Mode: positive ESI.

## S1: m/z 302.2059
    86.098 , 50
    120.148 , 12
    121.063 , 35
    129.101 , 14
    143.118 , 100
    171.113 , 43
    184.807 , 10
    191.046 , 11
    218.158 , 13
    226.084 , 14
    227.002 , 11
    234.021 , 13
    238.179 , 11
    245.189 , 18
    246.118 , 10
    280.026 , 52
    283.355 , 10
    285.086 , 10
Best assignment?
Fragments with one fitting formula: 171.113 C8H15N2O2+. RT = 2.2 min

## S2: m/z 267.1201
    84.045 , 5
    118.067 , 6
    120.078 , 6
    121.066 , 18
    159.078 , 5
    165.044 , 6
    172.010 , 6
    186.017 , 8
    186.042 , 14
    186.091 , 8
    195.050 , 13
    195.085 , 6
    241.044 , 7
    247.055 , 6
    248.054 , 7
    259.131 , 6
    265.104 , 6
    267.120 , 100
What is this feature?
Ion formula C12H20NaO5+; adduct and structure open. Another ion of the same compound would help confirm this. RT = 2.2 min

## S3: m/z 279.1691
    86.098 , 8
    120.081 , 100 (C8H10N+ loss of C7H13NO3)
    121.081 , 4
    279.171 , 51 (precursor)
Which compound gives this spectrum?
Likely formula C15H22N2O3 ([M+H]+, ion C15H23N2O3+). This scan alone may not settle the call. Confidence 0.83. RT = 2.2 min

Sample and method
Organism or sample type: Mus musculus
Instrument: maXis
This injection: material: cecum; treatment: poly I:C, no Streptococcus
Title: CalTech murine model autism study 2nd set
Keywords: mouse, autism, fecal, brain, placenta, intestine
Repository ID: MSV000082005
